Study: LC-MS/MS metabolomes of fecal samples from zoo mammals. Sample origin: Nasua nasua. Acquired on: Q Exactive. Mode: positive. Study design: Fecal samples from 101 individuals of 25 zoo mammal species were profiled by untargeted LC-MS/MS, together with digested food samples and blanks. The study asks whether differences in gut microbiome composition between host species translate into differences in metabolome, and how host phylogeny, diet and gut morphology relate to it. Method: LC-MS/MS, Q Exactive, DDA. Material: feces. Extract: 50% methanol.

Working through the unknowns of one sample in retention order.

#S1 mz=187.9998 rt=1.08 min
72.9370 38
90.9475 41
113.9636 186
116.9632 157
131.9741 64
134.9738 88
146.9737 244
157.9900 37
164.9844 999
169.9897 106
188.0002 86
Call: Reads as inorganic or metal-containing ion.

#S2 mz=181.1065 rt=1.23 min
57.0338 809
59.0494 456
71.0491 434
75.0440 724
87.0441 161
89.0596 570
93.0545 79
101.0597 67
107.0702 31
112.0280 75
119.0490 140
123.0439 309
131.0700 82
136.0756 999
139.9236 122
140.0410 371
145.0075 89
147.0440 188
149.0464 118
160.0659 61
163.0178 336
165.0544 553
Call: C7H17O5+; most likely C7H16O5 as [M+H]+. No structure assigned.
Ranked candidates for C7H16O5 [M+H]+: 0.11 3-(2-hydroxy-3-methoxypropoxy)propane-1,2-diol, COCC(O)COCC(O)CO; 0.08 3-[(2S)-3-hydroxy-2-methoxypropoxy]propane-1,2-diol, COC(CO)COCC(O)CO; 0.03 COCC(CO)OC(CO)CO (in silico); 0.78 none of these
Peaks: 57.0338 C3H5O+; 59.0494 C3H7O+; 71.0491 C4H7O+; 75.0440 C3H7O2+; 87.0441 C4H7O2+; 89.0596 C4H9O2+; 93.0545 C3H9O3+; 101.0597 C5H9O2+; 131.0700 C6H11O3+

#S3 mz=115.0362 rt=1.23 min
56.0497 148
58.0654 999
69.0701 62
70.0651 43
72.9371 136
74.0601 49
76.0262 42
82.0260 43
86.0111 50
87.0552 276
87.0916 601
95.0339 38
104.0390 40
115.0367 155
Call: No confident formula. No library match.

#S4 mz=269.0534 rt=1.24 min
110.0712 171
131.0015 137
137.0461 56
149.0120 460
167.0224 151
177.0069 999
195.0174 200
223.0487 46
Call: Reads as metal adduct ion.

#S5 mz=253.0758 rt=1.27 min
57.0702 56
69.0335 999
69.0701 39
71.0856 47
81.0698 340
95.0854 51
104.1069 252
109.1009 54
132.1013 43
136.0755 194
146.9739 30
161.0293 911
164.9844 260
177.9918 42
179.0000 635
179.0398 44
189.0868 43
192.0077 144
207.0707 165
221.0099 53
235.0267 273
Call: Losses from the precursor: CH2O2 to 207.0707. Fragments with one fitting formula: 136.0755 C8H10NO+, 95.0854 C7H11+, 81.0698 C6H9+, 69.0335 C4H5O+, 57.0702 C4H9+. No confident formula. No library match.

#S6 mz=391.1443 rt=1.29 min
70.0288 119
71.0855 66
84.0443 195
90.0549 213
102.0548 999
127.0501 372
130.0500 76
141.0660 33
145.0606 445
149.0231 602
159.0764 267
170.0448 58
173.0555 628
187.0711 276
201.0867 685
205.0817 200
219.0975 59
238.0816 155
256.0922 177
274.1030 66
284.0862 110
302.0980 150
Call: C14H23N4O9+; most likely C14H22N4O9 as [M+H]+. No structure assigned.
Ranked candidates for C14H22N4O9 [M+H]+: 0.28 CC(NC(=O)C(CCC(=O)O)NC(=O)CNC(=O)C(N)CC(=O)O)C(=O)O; 0.05 CC(NC(=O)C(CCC(=O)O)NC(=O)C(CC(=O)O)NC(=O)CN)C(=O)O (in silico); 0.67 none of these
Peaks: 70.0288 C3H4NO+; 71.0855 C5H11+; 84.0443 C4H6NO+; 90.0549 C3H8NO2+; 102.0548 C4H8NO2+; 127.0501 C5H7N2O2+; 130.0500 C5H8NO3+; 145.0606 C5H9N2O3+; 149.0231 C8H5O3+; 159.0764 C6H11N2O3+; 170.0448 C7H8NO4+; 173.0555 C6H9N2O4+; 187.0711 C7H11N2O4+; 201.0867 C8H13N2O4+; 205.0817 C7H13N2O5+; 219.0975 C8H15N2O5+; 238.0816 C10H12N3O4+; 256.0922 C10H14N3O5+; 274.1030 C10H16N3O6+; 302.0980 C11H16N3O7+

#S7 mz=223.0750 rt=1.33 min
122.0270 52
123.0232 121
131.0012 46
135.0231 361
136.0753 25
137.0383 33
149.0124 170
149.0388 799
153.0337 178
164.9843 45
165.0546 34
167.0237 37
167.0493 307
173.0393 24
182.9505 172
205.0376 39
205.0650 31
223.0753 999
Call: Best ion formula, uncertain: C10H16NaO2S+. This ion alone may not settle the call.
Peaks: 123.0232 C5H8NaS+; 135.0231 C6H8NaS+; 149.0388 C7H10NaS+; 153.0337 C6H10NaOS+; 167.0493 C7H12NaOS+; 223.0753 precursor

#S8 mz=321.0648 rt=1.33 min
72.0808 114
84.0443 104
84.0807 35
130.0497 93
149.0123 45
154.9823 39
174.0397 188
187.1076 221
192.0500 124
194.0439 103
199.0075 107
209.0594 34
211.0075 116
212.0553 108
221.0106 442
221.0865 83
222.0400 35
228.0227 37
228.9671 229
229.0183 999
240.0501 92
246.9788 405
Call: Fragments with one fitting formula: 130.0497 C5H8NO3+, 84.0443 C4H6NO+, 72.0808 C4H10N+. No confident formula. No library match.

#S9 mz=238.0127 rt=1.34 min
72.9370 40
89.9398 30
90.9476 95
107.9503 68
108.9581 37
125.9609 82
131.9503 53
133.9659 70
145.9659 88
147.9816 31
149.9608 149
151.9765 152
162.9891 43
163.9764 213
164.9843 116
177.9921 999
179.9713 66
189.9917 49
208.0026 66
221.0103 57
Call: Reads as inorganic or metal-containing ion.

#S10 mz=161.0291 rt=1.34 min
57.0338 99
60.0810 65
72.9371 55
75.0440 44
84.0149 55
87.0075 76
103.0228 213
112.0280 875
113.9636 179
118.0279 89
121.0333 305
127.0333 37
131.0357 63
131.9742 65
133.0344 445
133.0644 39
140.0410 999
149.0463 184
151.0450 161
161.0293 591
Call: Reads as magnesium adduct ion (MgC5H8NO2Na+).

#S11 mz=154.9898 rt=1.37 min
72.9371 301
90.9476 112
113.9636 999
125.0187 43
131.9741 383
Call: Reads as inorganic or metal-containing ion.

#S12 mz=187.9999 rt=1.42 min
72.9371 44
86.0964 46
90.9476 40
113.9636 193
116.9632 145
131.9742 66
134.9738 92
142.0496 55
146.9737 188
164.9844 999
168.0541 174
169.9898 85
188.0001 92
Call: Reads as inorganic or metal-containing ion.

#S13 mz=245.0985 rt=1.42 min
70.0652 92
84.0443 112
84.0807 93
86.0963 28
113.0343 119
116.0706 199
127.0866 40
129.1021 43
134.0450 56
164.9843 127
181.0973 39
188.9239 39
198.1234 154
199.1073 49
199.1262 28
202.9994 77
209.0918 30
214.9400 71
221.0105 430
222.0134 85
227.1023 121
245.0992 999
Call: No confident formula. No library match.

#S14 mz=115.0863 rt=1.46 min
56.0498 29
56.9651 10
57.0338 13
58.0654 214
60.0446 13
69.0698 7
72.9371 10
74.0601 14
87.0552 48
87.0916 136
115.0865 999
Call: [M+H]+ of C5H10N2O; best candidate, uncertain: 1,3-Dimethyl-2-imidazolidinone, CN1CCN(C)C1=O.
Ranked candidates for C5H10N2O [M+H]+: 0.66 1,3-Dimethyl-2-imidazolidinone, CN1CCN(C)C1=O; 0.07 1-methylpiperazin-2-one, CN1CCNCC1=O; 0.27 none of these
Peaks: 56.0498 C3H6N+; 57.0338 C3H5O+; 58.0654 C3H8N+; 60.0446 C2H6NO+; 74.0601 C3H8NO+; 87.0552 C3H7N2O+; 87.0916 C4H11N2+; 115.0865 precursor

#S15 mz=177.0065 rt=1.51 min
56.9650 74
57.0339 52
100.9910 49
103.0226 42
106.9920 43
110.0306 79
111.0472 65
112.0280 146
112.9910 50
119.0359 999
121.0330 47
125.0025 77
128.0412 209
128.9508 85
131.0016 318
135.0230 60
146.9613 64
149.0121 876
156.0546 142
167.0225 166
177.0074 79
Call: Reads as metal adduct ion. This scan alone may not settle the call.
